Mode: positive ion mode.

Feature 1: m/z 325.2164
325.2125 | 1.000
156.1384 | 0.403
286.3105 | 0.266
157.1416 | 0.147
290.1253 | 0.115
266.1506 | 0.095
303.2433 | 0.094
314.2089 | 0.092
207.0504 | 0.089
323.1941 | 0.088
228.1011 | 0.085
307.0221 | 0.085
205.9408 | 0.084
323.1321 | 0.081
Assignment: The ion is C20H30NaO2+. Another ion of the same compound would help confirm this. Eluted at 11.1 min.

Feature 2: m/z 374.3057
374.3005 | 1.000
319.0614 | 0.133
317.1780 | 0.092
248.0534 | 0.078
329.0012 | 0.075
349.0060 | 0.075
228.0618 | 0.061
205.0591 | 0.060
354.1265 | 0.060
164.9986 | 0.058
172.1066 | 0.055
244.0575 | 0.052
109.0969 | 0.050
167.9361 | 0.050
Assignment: Best ion formula, uncertain: C22H41NNaO2+. Another ion of the same compound would help confirm this. Eluted at 11.1 min.

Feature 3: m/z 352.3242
335.2948 | 1.000 <C22H39O2+ (loss of NH3)>
352.3191 | 0.555 <C22H42NO2+ precursor>
336.3009 | 0.308
212.8028 | 0.108
294.2484 | 0.108
105.0709 | 0.106 <C8H9+>
224.1746 | 0.105
317.2738 | 0.102
350.1895 | 0.100
107.0817 | 0.099
173.1313 | 0.097 <C13H17+>
127.9965 | 0.094
153.1260 | 0.092 <C10H17O+>
95.0836 | 0.091 <C7H11+>
Assignment: Best ion formula, uncertain: C22H42NO2+. Confidence 0.60. Eluted at 11.2 min.

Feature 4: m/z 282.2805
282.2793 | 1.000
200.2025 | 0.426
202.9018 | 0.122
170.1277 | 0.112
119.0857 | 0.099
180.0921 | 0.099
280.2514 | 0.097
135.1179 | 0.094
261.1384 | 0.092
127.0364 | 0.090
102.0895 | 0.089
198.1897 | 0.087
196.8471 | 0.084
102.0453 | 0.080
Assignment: Best ion formula, uncertain: C18H36NO+. Eluted at 11.2 min.

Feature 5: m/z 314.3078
314.3048 | 1.000 <C19H40NO2+ precursor>
297.2800 | 0.251 <C19H37O2+ (loss of NH3)>
296.2925 | 0.110 <C19H38NO+ (loss of H2O)>
247.2454 | 0.061
293.8899 | 0.051
237.1490 | 0.050
298.2761 | 0.050 <C18H36NO2+ (loss of CH4)>
299.2811 | 0.050
254.2603 | 0.048
237.2226 | 0.045 <C16H29O+ (loss of C3H11NO)>
137.1309 | 0.044 <C10H17+>
294.0127 | 0.043
173.0762 | 0.043
282.1803 | 0.043
Assignment: Likely formula C19H39NO2 ([M+H]+, ion C19H40NO2+). Confidence 0.86. Eluted at 11.3 min.
Chance of each structure for C19H39NO2 [M+H]+: Heptadecanoyl Ethanolamide, CCCCCCCCCCCCCCCCC(=O)NCCO 12% | 14-hydroxy-N-pentyltetradecanamide, CCCCCNC(=O)CCCCCCCCCCCCCO 3% | not listed 85%

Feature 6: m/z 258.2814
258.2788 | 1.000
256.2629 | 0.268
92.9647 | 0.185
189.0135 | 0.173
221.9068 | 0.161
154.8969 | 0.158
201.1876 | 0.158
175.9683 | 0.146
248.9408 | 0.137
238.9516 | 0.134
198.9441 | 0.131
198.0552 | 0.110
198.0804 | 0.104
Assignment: Best ion formula, uncertain: C16H36NO+. This scan alone may not settle the call. Eluted at 11.4 min.

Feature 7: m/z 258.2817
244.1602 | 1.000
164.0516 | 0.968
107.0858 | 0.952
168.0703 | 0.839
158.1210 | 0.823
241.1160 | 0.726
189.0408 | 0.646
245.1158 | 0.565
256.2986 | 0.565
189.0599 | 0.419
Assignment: Best ion formula, uncertain: C16H36NO+. This scan alone may not settle the call. Eluted at 11.5 min.

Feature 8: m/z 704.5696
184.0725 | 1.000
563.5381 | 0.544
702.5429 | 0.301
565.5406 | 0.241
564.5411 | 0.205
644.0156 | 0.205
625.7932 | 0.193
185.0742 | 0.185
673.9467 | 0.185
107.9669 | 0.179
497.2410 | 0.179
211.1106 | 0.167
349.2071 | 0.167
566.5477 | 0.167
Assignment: Best ion formula, uncertain: C39H79NO7P+. This scan alone may not settle the call. Eluted at 11.7 min.

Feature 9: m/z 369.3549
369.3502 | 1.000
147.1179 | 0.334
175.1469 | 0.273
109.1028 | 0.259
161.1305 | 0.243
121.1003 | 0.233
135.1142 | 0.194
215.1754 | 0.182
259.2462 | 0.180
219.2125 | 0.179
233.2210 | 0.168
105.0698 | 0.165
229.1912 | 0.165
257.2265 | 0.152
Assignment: Best ion formula, uncertain: C27H45+. Eluted at 11.7 min.

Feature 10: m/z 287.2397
287.2360 | 1.000 <C20H31O+ precursor>
135.0804 | 0.560 <C9H11O+>
145.0997 | 0.137 <C11H13+>
105.0690 | 0.097 <C8H9+>
149.0937 | 0.080
269.2273 | 0.077 <C20H29+ (loss of H2O)>
121.0673 | 0.073
107.0857 | 0.069 <C8H11+>
157.0991 | 0.063 <C12H13+>
136.0860 | 0.061
164.1127 | 0.053
273.1504 | 0.052
171.1140 | 0.051
132.0905 | 0.050
Assignment: Best ion formula, uncertain: C20H31O+. Confidence 0.81. Eluted at 11.7 min.

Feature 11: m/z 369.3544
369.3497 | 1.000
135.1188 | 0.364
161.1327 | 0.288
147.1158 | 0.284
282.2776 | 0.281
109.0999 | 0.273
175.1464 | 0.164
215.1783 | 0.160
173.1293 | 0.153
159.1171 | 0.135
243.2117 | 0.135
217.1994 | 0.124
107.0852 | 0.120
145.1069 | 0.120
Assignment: The ion is C27H45+. Eluted at 11.8 min.

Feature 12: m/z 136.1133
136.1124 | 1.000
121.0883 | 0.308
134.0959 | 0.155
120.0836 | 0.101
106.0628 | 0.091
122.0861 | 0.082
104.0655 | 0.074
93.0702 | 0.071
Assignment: The ion is C9H14N+. Eluted at 12.0 min.

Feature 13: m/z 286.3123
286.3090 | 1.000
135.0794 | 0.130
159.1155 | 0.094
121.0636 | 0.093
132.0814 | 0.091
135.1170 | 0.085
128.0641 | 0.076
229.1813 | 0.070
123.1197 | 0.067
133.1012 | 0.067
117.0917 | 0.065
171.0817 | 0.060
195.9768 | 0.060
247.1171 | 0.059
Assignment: Best ion formula, uncertain: C18H40NO+. This scan alone may not settle the call. Eluted at 12.0 min.

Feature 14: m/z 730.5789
184.0723 | 1.000 <C5H15NO4P+>
589.5486 | 0.569
591.5734 | 0.302 <C39H75O3+>
308.3011 | 0.226
590.5681 | 0.189 <C35H77NO3P+>
111.1169 | 0.183 <C8H15+>
730.5693 | 0.179 <C41H81NO7P+ precursor>
391.1801 | 0.129
301.2018 | 0.127
399.2050 | 0.127
146.9780 | 0.125
219.2081 | 0.123 <C16H27+>
155.0080 | 0.119
350.3308 | 0.117
Assignment: Best ion formula, uncertain: C41H81NO7P+. Eluted at 12.1 min.

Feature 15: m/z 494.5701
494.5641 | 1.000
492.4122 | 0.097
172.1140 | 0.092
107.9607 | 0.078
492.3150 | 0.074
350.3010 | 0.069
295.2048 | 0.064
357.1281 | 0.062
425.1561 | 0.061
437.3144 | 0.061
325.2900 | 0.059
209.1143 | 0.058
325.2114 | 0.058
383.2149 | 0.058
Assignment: Best ion formula, uncertain: C34H72N+. This scan alone may not settle the call. Eluted at 12.1 min.

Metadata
Species: Veillonella oral taxon 158
Instrument: maXis
Sample: material: biofilm extract
Study: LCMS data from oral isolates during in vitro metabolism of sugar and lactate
Tags: oral bacteria
